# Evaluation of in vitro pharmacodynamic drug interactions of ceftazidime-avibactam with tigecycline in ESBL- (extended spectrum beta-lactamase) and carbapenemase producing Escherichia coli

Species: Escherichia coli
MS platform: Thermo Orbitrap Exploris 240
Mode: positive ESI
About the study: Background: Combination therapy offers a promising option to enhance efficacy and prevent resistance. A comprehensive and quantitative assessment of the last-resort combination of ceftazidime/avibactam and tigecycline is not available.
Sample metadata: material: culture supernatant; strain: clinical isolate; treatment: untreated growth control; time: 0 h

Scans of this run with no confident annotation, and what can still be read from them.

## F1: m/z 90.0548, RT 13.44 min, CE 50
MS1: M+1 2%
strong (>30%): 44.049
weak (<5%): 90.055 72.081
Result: Ion C3H8NO2+, likely [M+H]+ of C3H7NO2; structure open. Estimated probability 0.76.
Peaks:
90.055: precursor
44.049: C2H6N+
Structure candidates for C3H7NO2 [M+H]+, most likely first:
Alanine, CC(N)C(=O)O (0.30)
none of these (0.70)

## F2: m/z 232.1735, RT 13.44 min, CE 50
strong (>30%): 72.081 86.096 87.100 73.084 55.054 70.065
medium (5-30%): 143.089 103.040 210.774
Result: Tentatively ValylIsoleucine, CCC(C)C(NC(=O)C(N)C(C)C)C(=O)O or a related isomer (C11H22N2O3, [M+H]+). Likely class: Carboxylic acids and derivatives. What was isolated is the M+1 isotope of that ion. Estimated probability 0.51.

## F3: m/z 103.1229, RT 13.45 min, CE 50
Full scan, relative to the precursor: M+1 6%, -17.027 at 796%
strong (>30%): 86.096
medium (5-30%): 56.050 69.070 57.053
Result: Likely Cadaverine, NCCCCCN (C5H14N2, [M+H]+). Likely class: Organonitrogen compounds. Estimated probability 0.85.
Peaks:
86.096: C5H12N+
56.050: C3H6N+
Structure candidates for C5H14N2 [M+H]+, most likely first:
Cadaverine, NCCCCCN (0.85)
none of these (0.15)

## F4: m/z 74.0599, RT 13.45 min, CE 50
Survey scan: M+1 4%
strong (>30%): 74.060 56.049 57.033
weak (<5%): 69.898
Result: The ion is C3H8NO+. Possibly formed in the source. Estimated probability 1.00.
Peaks:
74.060: precursor
57.033: C3H5O+
56.049: C3H6N+

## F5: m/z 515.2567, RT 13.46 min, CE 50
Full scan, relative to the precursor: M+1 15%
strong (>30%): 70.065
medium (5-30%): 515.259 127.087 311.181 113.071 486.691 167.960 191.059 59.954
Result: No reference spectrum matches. Formula: undetermined. Low-mass fragments fit 127.087 C6H11N2O+, 113.071 C5H9N2O+, 70.065 C4H8N+. Possible markers: 70.065 (proline immonium).

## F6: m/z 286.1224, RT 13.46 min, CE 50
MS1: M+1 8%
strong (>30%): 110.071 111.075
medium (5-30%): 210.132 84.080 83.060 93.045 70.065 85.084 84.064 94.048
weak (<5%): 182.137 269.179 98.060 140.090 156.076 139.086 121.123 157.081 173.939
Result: Ion C11H17N4O5+, likely [M+H]+ of C11H16N4O5; structure open. Likely class: Carboxylic acids and derivatives. What was isolated is the M+1 isotope of that ion. Estimated probability 0.92.

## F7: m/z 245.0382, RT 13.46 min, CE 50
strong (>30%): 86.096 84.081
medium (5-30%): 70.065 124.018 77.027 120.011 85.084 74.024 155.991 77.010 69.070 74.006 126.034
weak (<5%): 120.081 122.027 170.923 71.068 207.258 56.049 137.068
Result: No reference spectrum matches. Formula: undetermined. Low-mass fragments fit 74.024 C2H4NO2+. The spectrum may be mixed.

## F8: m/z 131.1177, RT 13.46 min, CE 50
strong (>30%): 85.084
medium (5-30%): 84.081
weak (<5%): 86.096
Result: Ion C6H15N2O+, likely [M+H]+ of C6H14N2O; structure open. Much of the strong signal is not assigned to this ion. The spectrum may be mixed.

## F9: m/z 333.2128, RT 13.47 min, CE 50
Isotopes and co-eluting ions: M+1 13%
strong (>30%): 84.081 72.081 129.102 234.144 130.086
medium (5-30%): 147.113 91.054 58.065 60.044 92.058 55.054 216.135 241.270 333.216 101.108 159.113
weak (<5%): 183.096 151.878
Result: Tentatively valylseryllysine, CC(C)C(N)C(=O)NC(CO)C(=O)NC(CCCCN)C(=O)O or a related isomer (C14H28N4O5, [M+H]+). Likely class: Polypeptides. Estimated probability 0.60.
Peaks:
333.216: precursor
234.144: C9H20N3O4+
159.113: C7H15N2O2+
147.113: C6H15N2O2+
130.086: C6H12NO2+
129.102: C6H13N2O+
101.108: C5H13N2+
91.054: C7H7+
84.081: C5H10N+
72.081: C4H10N+
60.044: C2H6NO+
58.065: C3H8N+
55.054: C4H7+
Structure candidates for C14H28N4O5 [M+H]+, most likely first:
valylseryllysine, CC(C)C(N)C(=O)NC(CO)C(=O)NC(CCCCN)C(=O)O (0.60)
none of these (0.40)

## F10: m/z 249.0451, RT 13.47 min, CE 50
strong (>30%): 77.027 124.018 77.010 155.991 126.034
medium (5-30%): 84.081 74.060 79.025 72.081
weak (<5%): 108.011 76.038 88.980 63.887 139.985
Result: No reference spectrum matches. Formula: undetermined.

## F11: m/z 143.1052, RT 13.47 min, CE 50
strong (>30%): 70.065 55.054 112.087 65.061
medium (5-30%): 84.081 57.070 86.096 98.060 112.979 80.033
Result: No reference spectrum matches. Formula: undetermined. Low-mass fragments fit 112.087 C5H10N3+, 98.060 C5H8NO+, 86.096 C5H12N+, 84.081 C5H10N+, 70.065 C4H8N+, 57.070 C4H9+, 55.054 C4H7+. Possible markers: 86.096 (leucine or isoleucine immonium), 84.081 (lysine or pipecolate immonium), 70.065 (proline immonium).

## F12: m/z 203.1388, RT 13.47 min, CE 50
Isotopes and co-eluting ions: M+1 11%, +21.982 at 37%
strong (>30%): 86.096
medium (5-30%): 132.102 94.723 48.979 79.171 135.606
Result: Ion C9H19N2O3+, likely [M+H]+ of C9H18N2O3; structure open. Likely class: Carboxylic acids and derivatives. Estimated probability 0.83.
Peaks:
132.102: C6H14NO2+
86.096: C5H12N+
Structure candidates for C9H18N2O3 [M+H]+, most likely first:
Ala-Leu, CC(C)CC(NC(=O)C(C)N)C(=O)O (0.37)
Ala-Ile, CCC(C)C(NC(=O)C(C)N)C(=O)O (0.08)
Leu-ala, CC(C)CC(N)C(=O)NC(C)C(=O)O (0.06)
H-Beta-Ala-Leu-OH, CC(C)CC(NC(=O)CCN)C(=O)O (0.04)
none of these (0.45)

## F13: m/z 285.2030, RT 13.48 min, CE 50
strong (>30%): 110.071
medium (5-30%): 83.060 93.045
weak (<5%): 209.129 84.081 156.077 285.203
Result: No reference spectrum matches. Tentative formulas, best first: C12H25N6O2+ (85% of fragment height). If right, neutral C12H24N6O2, [M+H]+. Assuming C12H25N6O2+: assigned ions: 110.071 C5H8N3+, 93.045 C5H5N2+, 83.060 C4H7N2+. The spectrum may be mixed.

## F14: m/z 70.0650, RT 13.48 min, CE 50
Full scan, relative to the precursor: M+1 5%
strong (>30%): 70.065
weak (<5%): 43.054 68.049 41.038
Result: The ion is C4H8N+. Possibly formed in the source. Estimated probability 0.99.
Peaks:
70.065: precursor
43.054: C3H7+
41.038: C3H5+

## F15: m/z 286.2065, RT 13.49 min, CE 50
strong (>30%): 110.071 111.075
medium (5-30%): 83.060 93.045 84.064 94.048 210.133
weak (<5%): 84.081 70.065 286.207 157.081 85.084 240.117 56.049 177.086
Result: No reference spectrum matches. Formula: undetermined. Low-mass fragments fit 110.071 C5H8N3+, 83.060 C4H7N2+. Possible markers: 110.071 (histidine immonium). The spectrum may be mixed.

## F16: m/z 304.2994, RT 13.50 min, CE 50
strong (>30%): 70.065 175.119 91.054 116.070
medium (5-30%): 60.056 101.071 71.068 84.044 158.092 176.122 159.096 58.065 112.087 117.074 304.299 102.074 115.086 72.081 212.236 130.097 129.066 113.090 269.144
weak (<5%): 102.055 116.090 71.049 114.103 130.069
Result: [M]+ of C21H38N; probably Benzododecinium, CCCCCCCCCCCC[N+](C)(C)Cc1ccccc1 or a near isomer. Much of the strong signal is not assigned to this ion. The spectrum may be mixed.

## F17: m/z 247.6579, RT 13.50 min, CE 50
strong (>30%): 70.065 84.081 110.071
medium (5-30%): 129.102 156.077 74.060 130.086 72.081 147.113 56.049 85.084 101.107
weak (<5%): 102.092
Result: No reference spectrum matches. Formula: undetermined.

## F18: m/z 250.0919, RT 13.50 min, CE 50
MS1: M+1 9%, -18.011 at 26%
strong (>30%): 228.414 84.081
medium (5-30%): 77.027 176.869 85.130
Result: Tentative composition C9H16NO7+. This scan alone may not settle the call. Much of the strong signal is not assigned to this ion.

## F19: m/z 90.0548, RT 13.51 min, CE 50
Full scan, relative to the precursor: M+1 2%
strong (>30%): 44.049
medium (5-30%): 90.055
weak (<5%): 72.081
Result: [M+H]+ of C3H7NO2; best candidate, uncertain: Alanine, CC(N)C(=O)O. Likely class: Carboxylic acids and derivatives. Estimated probability 0.51.
Peaks:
90.055: precursor
44.049: C2H6N+
Structure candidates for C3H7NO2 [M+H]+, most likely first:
Alanine, CC(N)C(=O)O (0.51)
Sarcosine, CNCC(=O)O (0.13)
none of these (0.36)
